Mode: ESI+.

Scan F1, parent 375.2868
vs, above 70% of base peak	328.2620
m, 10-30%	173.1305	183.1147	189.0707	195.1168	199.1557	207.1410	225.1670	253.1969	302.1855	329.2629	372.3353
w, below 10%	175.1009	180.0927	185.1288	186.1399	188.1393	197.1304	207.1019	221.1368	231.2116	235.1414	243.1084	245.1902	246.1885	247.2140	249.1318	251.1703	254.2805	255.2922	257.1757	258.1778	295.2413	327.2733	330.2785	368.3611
Tentative composition C22H40NaO3+. This ion alone may not settle the call. tR 535 s.

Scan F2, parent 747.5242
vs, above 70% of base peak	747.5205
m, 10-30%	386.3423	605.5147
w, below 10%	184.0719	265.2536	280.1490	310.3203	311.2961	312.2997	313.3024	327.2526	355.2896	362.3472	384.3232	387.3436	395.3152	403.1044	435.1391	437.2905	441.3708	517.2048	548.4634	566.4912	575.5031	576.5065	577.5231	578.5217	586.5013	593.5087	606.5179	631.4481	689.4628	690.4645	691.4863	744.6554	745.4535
Tentative composition C38H76NaO12+. This ion alone may not settle the call. tR 539 s.

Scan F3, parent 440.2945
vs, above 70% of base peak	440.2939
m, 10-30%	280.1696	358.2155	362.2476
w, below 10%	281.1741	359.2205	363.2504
[M+H]+ of C31H37NO; best candidate, uncertain: CC(C)(c1ccccc1)c1cc(C=NC2CCCCC2)c(O)c(C(C)(C)c2ccccc2)c1. Likely class: Benzene and substituted derivatives. Estimated probability 0.55. tR 563 s.
Structure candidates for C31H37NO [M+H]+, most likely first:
- CC(C)(c1ccccc1)c1cc(C=NC2CCCCC2)c(O)c(C(C)(C)c2ccccc2)c1, p=0.55
- none of these, p=0.45
Peak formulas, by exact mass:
- m/z 280.1696 C19H22NO+
- m/z 358.2155 C25H28NO+ (loss of C6H10)
- m/z 362.2476 C25H32NO+ (loss of C6H6)
- m/z 440.2939 precursor

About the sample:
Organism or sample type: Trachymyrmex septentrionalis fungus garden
Instrument: maXis
Material: fungus garden
Method: C18 reversed phase, ESI, maXis Q-TOF
Extract: dichloromethane/methanol
Project: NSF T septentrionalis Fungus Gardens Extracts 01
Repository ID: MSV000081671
